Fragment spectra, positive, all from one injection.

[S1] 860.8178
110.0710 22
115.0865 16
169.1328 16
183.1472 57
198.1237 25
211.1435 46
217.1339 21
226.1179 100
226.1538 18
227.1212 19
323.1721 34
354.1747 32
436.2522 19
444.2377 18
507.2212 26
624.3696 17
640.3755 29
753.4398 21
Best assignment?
Low-mass fragments fit 115.0865 C5H11N2O+, 110.0710 C5H8N3+. Often a marker: 110.0710 (histidine immonium); isomers are possible. Elutes at 5.1 min.

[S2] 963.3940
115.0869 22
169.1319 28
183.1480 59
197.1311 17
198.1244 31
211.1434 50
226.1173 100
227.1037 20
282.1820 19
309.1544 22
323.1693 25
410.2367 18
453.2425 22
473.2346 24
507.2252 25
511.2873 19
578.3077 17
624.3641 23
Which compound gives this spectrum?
Low-mass fragments fit 115.0869 C5H11N2O+. Elutes at 5.1 min.

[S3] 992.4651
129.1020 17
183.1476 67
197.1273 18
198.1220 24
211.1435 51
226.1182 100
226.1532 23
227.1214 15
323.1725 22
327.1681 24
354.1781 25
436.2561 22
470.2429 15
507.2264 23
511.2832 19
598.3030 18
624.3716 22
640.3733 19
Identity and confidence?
Low-mass fragments fit 129.1020 C6H13N2O+. Elutes at 5.1 min.

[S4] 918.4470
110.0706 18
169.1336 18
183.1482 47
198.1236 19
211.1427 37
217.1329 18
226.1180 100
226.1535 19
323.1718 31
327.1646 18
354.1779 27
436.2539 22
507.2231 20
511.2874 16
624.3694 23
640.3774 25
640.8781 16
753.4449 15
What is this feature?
Low-mass fragments fit 169.1336 C9H17N2O+, 110.0706 C5H8N3+. Often a marker: 110.0706 (histidine immonium); isomers are possible. Elutes at 5.2 min.

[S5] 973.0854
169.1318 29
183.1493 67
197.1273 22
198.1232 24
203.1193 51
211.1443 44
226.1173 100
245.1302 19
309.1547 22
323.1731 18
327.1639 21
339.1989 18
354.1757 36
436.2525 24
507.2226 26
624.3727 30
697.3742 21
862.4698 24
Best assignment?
No annotation. Elutes at 5.2 min.

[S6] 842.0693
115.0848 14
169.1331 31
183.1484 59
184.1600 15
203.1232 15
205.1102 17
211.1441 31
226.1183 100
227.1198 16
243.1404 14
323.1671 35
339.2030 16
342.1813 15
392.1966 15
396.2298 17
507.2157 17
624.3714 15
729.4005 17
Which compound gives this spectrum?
Not annotated. Elutes at 5.2 min.

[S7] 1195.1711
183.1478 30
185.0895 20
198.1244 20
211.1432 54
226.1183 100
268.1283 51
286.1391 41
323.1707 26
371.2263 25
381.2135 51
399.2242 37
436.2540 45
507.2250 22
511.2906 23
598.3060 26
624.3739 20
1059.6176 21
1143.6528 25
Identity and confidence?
No confident match or formula. Elutes at 5.2 min.

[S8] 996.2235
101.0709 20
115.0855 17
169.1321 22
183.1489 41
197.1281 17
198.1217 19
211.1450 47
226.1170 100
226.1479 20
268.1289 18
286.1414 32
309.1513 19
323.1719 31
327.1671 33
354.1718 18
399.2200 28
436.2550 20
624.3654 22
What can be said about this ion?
Low-mass fragments fit 115.0855 C5H11N2O+, 101.0709 C4H9N2O+. Elutes at 5.3 min.

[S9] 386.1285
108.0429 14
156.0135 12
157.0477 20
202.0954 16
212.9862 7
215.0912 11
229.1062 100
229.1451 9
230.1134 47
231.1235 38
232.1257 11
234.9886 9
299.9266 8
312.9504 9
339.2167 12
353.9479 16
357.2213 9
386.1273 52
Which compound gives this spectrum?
C18H20N5O3S+; most likely C18H19N5O3S as [M+H]+. No structure assigned. Elutes at 5.3 min.

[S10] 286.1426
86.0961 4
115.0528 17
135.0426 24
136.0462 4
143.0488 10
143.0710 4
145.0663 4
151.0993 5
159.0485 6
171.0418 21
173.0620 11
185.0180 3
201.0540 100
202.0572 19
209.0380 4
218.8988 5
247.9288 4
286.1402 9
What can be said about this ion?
Ion formula C17H20NO3+; adduct and structure open. Likely class: Benzodioxoles. This scan alone may not settle the call. Elutes at 5.5 min.
Peaks: 86.0961 C5H12N+; 143.0488 C10H7O+; 201.0540 C12H9O3+ loss of C5H11N; 286.1402 precursor

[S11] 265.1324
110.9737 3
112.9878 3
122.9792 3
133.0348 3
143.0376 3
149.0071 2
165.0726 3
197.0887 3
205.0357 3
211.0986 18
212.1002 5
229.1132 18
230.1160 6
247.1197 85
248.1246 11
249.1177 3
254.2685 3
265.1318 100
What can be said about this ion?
Best ion formula, uncertain: C17H17N2O+. This scan alone may not settle the call. Elutes at 6.1 min.

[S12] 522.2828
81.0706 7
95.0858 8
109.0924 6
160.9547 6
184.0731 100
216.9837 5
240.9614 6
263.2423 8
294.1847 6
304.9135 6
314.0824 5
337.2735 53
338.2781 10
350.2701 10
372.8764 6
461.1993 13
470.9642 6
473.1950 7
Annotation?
C24H45NO9P+; most likely C24H44NO9P as [M+H]+. No structure assigned. Likely class: Glycerophospholipids. Elutes at 6.3 min.
Peaks: 81.0706 C6H9+; 95.0858 C7H11+; 184.0731 C5H15NO4P+; 337.2735 C21H37O3+

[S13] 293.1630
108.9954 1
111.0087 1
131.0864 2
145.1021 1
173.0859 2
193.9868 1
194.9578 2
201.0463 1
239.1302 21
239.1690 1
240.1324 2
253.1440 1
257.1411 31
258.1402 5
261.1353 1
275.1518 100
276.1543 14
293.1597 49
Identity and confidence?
Neutral losses: H2O to 275.1518, 2 H2O to 257.1411, 3 H2O to 239.1302. Elutes at 7.0 min.

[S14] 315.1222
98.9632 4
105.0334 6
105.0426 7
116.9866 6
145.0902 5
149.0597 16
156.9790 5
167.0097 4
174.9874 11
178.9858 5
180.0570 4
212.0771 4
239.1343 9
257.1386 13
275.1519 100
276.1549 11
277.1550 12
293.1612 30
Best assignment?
Best ion formula, uncertain: C18H19O5+. This scan alone may not settle the call. Much of the strong signal is not assigned to this ion. Elutes at 7.1 min.

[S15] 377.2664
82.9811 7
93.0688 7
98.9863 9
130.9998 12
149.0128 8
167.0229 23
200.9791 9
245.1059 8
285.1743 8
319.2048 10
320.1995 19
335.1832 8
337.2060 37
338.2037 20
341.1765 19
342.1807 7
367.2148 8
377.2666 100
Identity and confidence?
Best ion formula, uncertain: C21H38NaO4+. This ion alone may not settle the call. Much of the strong signal is not assigned to this ion. Elutes at 7.6 min.

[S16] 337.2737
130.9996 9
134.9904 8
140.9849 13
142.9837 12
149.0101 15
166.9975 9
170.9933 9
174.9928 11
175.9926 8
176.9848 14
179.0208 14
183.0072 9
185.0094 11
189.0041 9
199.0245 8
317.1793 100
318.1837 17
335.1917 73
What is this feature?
Best ion formula, uncertain: C21H37O3+. This scan alone may not settle the call. Much of the strong signal is not assigned to this ion. Elutes at 7.7 min.

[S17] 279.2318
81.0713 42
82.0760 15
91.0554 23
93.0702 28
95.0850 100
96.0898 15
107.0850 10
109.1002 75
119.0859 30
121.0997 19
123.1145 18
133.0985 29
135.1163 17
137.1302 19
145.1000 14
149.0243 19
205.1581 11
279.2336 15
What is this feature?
Ion formula C18H31O2+; adduct and structure open. This scan alone may not settle the call. Elutes at 7.7 min.
Peaks: 93.0702 C7H9+; 95.0850 C7H11+; 107.0850 C8H11+; 109.1002 C8H13+; 119.0859 C9H11+; 135.1163 C10H15+; 145.1000 C11H13+; 205.1581 C14H21O+ loss of C4H10O; 279.2336 precursor

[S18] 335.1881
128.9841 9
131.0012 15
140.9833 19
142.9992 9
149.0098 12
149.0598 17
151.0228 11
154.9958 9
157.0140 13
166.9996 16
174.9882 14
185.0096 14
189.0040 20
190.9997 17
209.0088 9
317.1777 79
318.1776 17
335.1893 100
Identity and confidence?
Neutral losses: H2O to 317.1777. Ranked ion formulas (unconfirmed): C19H28ClN2O+, score 0.11. Elutes at 7.7 min.

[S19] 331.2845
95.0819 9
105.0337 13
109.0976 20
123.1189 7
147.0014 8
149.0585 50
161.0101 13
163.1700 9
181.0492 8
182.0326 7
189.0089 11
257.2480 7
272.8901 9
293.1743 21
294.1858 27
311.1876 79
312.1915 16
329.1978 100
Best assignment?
Ion formula C19H39O4+; adduct and structure open. This scan alone may not settle the call. Much of the strong signal is not assigned to this ion. Elutes at 7.9 min.

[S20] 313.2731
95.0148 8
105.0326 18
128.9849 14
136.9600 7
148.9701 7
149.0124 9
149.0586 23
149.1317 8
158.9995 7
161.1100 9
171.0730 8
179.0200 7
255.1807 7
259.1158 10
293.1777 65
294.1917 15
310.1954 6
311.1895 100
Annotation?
Ion formula C19H37O3+; adduct and structure open. This ion alone may not settle the call. Much of the strong signal is not assigned to this ion. Elutes at 7.9 min.

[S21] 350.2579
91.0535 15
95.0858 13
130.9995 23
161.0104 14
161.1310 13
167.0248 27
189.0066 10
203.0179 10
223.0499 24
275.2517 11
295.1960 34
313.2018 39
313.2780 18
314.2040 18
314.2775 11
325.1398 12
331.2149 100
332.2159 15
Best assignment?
Low-mass fragments fit 95.0858 C7H11+, 91.0535 C7H7+. Often a marker: 91.0535 (benzyl or tropylium); isomers are possible. Elutes at 8.0 min.

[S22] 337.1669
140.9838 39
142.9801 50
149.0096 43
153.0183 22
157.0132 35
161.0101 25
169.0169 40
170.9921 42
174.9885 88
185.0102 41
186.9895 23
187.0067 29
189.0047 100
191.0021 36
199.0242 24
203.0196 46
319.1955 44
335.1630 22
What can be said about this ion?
Likely metal adduct ion. This scan alone may not settle the call. Elutes at 8.1 min.

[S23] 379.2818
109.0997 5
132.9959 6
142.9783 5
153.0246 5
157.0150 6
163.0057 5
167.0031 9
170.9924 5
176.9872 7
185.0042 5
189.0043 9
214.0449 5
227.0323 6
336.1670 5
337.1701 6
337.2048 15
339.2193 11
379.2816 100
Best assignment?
Ion formula C21H40NaO4+; adduct and structure open. This ion alone may not settle the call. Elutes at 8.1 min.

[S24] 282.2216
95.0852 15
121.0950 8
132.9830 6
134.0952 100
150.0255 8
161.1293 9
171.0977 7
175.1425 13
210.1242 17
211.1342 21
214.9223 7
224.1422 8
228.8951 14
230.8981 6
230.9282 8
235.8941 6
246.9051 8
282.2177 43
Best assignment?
C20H28N+; most likely C20H27N as [M+H]+. No structure assigned. Elutes at 8.4 min.
Peaks: 95.0852 C7H11+; 134.0952 C9H12N+; 211.1342 C15H17N+•; 224.1422 C16H18N+ loss of C4H10; 282.2177 precursor
Chance of each structure for C20H27N [M+H]+: N-phenyl-4-(2,4,4-trimethylpentan-2-yl)aniline, CC(C)(C)CC(C)(C)c1ccc(Nc2ccccc2)cc1 (0.29); DBDPA, CC(C)(C)c1ccc(Nc2ccc(C(C)(C)C)cc2)cc1 (0.24); something else (0.47)

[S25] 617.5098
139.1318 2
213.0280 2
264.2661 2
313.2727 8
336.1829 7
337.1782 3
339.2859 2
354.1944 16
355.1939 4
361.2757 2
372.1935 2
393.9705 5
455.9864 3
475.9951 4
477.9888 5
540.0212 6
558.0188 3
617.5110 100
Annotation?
Ion formula C37H70NaO5+; adduct and structure open. This scan alone may not settle the call. Elutes at 8.5 min.

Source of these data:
Organism: Homo sapiens
Instrument: maXis
Clinical group: healthy
Material: breast milk
Method: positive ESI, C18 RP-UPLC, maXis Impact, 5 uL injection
Extract: methanol-water (4:1)
Keywords: breast milk, GNPS, SEED CMI
